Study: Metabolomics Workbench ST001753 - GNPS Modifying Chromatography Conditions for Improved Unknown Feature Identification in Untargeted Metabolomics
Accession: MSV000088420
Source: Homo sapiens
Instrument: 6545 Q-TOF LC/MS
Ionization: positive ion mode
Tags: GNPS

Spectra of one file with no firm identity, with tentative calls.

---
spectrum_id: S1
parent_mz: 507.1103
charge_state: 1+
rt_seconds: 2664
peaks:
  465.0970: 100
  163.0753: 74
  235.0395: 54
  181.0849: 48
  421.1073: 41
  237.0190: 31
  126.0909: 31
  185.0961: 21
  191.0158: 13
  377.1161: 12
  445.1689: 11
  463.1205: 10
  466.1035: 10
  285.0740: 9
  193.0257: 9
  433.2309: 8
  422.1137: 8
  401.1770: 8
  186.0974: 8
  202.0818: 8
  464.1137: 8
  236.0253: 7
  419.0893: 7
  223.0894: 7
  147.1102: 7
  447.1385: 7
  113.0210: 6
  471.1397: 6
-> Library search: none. Candidate ion formulas, none certain: C18H23N2O15+, score 0.19. Neutral losses: C2H2O to 465.0970, C3H2O3 to 421.1073.

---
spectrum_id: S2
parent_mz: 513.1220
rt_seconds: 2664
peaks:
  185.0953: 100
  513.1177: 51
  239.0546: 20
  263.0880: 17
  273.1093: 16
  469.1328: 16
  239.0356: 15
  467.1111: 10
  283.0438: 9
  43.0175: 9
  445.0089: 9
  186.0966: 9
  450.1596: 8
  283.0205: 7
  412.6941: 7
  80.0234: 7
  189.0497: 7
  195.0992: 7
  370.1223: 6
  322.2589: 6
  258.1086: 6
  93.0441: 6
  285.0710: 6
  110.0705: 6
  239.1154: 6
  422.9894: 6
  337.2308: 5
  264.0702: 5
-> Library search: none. Candidate ion formulas, none certain: C24H19F2N4O7+, score 0.17. Neutral losses: CO2 to 469.1328. By mass alone: 93.0441 C5H5N2+, 80.0234 C3H2N3+, 43.0175 C2H3O+.

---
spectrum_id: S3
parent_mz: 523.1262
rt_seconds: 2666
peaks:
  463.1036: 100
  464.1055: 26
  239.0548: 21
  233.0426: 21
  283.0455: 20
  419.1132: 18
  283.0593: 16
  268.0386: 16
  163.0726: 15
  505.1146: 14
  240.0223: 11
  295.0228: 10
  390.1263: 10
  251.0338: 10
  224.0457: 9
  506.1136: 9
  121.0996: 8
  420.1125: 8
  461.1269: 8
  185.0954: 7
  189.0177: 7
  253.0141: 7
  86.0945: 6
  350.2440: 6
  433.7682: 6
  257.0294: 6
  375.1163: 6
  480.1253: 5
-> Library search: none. No formula scored well. Neutral losses: H2O to 505.1146, C2H4O2 to 463.1036.

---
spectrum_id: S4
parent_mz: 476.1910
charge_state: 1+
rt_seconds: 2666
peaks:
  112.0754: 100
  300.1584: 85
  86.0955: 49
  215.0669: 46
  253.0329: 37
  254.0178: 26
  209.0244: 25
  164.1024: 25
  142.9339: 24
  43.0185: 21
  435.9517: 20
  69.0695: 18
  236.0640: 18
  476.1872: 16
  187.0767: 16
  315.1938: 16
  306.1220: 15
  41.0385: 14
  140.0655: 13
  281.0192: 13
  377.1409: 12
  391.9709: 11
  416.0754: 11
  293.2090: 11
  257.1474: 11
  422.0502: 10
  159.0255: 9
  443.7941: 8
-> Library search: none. No formula scored well. Neutral losses: C6H8O6 to 300.1584. By mass alone: 86.0955 C5H12N+, 69.0695 C5H9+, 43.0185 C2H3O+, 41.0385 C3H5+.

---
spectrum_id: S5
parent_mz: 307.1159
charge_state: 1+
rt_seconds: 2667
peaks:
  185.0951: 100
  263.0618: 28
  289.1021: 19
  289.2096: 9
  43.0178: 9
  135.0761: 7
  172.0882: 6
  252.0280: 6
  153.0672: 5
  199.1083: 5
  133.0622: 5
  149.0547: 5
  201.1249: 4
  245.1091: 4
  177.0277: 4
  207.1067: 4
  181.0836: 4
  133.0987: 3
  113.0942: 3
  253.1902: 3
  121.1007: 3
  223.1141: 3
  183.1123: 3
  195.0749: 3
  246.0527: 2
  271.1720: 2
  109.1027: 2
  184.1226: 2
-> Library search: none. Candidate ion formulas, none certain: C14H20NaO6+, score 0.13. By mass alone: 43.0178 C2H3O+.

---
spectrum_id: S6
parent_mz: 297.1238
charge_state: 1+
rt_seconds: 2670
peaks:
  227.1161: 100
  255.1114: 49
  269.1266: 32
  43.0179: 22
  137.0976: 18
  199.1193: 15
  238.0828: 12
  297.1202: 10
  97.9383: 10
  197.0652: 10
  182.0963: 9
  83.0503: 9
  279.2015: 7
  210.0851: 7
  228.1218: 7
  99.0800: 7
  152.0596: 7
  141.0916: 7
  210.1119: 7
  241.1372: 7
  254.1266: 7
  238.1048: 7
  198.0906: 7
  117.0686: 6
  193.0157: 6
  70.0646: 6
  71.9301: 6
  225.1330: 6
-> Likely formula C17H16N2O3 ([M+H]+, ion C17H17N2O3+).
Peak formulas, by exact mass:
43.0179 C2H3O+
70.0646 C4H8N+
99.0800 C6H11O+
117.0686 C9H9+
182.0963 C13H12N+
198.0906 C13H12NO+ (C4H5NO2 lost)
227.1161 C14H15N2O+ (C3H2O2 lost)
255.1114 C15H15N2O2+ (C2H2O lost)
269.1266 C16H17N2O2+ (CO lost)
297.1202 C17H17N2O3+ precursor

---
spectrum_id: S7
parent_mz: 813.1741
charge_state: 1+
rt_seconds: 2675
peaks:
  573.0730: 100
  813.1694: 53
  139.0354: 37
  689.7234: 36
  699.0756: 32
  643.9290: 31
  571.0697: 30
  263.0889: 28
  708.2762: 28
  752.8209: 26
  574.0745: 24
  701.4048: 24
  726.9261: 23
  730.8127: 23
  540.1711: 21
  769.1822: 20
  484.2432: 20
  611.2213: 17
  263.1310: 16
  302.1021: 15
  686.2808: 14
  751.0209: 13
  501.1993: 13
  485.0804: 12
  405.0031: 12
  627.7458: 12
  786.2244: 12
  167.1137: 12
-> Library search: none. No formula scored well. Neutral losses: CO2 to 769.1822.

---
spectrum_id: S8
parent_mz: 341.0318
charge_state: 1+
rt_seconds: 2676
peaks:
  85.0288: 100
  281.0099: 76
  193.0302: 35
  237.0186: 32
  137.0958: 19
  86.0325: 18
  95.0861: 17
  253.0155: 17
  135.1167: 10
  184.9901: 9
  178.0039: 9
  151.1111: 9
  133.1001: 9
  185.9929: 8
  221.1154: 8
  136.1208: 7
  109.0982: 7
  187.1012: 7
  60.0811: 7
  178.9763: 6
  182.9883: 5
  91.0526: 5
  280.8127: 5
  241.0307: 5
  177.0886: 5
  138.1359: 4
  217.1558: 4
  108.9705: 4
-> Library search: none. No formula scored well. Neutral losses: C2H4O2 to 281.0099. By mass alone: 135.1167 C10H15+, 95.0861 C7H11+, 85.0288 C4H5O2+, 60.0811 C3H10N+.

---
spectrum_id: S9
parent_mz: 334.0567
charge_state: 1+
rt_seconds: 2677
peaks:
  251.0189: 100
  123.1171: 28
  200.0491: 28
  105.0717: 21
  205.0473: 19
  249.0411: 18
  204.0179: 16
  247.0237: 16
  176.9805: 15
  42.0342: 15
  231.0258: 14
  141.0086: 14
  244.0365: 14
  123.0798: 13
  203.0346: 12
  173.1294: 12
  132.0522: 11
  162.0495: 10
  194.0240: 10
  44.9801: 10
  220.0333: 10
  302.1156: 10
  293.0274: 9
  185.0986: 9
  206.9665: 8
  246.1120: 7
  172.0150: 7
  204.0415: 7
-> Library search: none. Candidate ion formulas, none certain: C10H17NNaO8S+, score 0.11. By mass alone: 123.1171 C9H15+, 42.0342 C2H4N+.

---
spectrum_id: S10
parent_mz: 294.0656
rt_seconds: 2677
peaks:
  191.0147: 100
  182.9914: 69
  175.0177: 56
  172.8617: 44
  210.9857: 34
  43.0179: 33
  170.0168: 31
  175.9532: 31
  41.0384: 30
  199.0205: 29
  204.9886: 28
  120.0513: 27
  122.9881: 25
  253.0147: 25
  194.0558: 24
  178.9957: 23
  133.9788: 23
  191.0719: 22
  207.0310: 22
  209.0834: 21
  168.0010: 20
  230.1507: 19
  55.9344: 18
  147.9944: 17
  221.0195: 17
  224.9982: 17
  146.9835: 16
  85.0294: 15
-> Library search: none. No formula scored well. By mass alone: 85.0294 C4H5O2+, 43.0179 C2H3O+, 41.0384 C3H5+.

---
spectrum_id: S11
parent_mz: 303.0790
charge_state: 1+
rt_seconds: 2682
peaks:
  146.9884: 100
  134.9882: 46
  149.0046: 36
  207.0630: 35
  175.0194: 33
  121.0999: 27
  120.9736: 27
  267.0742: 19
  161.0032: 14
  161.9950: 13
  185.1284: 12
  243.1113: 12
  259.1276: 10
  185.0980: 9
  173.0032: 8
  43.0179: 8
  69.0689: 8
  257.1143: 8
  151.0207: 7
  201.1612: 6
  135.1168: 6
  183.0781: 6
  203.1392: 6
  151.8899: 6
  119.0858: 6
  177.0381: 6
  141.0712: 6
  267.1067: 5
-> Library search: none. No formula scored well. By mass alone: 119.0858 C9H11+, 69.0689 C5H9+, 43.0179 C2H3O+.

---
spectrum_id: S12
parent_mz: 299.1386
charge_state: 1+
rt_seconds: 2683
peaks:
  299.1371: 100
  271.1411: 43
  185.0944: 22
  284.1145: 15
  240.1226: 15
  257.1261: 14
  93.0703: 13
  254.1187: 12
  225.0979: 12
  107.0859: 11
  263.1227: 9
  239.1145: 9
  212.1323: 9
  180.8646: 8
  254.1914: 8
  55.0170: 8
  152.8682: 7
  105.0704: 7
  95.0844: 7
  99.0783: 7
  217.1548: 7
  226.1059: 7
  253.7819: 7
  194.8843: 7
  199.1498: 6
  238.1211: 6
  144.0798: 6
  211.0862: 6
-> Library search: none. No formula scored well. Neutral losses: C2H2O to 257.1261. By mass alone: 107.0859 C8H11+, 105.0704 C8H9+, 93.0703 C7H9+, 55.0170 C3H3O+.

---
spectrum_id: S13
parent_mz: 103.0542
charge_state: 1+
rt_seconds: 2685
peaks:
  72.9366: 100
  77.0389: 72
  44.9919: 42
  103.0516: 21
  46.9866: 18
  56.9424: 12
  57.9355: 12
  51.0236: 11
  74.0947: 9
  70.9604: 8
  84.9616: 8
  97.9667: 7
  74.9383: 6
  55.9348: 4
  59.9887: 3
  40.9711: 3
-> Tentative composition C8H7+. The call may need more than this one scan. Much of the strong signal is not assigned to this ion.

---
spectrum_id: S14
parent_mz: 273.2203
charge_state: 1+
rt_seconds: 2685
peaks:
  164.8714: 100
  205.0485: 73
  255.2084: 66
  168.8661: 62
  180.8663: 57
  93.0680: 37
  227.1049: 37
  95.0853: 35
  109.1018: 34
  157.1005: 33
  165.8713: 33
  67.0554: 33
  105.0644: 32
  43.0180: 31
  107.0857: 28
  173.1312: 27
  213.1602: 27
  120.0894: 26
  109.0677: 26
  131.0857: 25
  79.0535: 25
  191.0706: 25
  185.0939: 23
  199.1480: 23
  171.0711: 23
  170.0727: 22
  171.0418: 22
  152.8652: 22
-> Tentative composition C19H29O+. Much of the strong signal is not assigned to this ion.

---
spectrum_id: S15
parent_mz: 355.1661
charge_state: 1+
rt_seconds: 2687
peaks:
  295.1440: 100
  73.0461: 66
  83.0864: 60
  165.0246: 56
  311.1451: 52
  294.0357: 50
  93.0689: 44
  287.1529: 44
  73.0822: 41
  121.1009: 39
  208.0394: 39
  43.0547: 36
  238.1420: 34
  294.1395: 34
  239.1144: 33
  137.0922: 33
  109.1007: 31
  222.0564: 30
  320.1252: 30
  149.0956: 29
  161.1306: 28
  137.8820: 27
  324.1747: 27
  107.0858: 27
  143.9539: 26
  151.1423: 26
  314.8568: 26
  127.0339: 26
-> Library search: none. No formula scored well. Neutral losses: C2H4O2 to 295.1440. By mass alone: 121.1009 C9H13+, 109.1007 C8H13+, 107.0858 C8H11+, 83.0864 C6H11+, 43.0547 C3H7+.

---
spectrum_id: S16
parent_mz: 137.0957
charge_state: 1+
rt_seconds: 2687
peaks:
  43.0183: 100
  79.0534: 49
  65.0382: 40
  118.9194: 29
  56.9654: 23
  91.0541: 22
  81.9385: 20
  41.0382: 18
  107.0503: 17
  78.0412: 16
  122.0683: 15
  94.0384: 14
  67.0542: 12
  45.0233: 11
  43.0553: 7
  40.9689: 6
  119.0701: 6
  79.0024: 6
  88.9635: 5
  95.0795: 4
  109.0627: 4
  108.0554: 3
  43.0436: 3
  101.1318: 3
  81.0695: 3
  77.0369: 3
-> Likely formula C9H12O ([M+H]+, ion C9H13O+).
Peak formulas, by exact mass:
41.0382 C3H5+ (C6H8O lost)
43.0183 C2H3O+ (C7H10 lost)
43.0553 C3H7+ (C6H6O lost)
65.0382 C5H5+ (C4H8O lost)
67.0542 C5H7+ (C4H6O lost)
79.0534 C6H7+ (C3H6O lost)
91.0541 C7H7+ (C2H6O lost)

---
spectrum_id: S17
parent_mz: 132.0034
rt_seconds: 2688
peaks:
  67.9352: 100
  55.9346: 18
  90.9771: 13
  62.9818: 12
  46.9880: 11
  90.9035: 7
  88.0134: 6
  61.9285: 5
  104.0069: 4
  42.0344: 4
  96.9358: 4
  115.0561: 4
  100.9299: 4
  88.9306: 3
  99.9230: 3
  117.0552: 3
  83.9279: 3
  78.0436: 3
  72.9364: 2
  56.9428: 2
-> Reads as inorganic or metal-containing ion.

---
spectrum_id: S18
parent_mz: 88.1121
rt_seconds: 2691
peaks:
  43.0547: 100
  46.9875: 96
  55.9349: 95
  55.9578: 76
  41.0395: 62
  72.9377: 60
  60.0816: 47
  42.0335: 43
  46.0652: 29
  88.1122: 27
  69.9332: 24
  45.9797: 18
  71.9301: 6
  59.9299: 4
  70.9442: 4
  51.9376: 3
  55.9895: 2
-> Likely formula C5H13N ([M+H]+, ion C5H14N+). Much of the strong signal is not assigned to this ion.

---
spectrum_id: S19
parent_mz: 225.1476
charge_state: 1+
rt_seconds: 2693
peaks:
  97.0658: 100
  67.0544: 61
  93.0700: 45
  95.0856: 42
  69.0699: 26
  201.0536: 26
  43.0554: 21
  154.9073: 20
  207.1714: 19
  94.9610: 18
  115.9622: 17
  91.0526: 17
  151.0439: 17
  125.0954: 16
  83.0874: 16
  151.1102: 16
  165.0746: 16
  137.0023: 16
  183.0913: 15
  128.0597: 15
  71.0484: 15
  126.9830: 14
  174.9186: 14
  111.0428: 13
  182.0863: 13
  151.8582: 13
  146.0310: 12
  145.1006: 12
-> Tentative composition C13H21O3+.
Peak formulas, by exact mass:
67.0544 C5H7+
69.0699 C5H9+
71.0484 C4H7O+
93.0700 C7H9+
95.0856 C7H11+
97.0658 C6H9O+
111.0428 C6H7O2+
125.0954 C8H13O+
145.1006 C11H13+ (C2H8O3 lost)
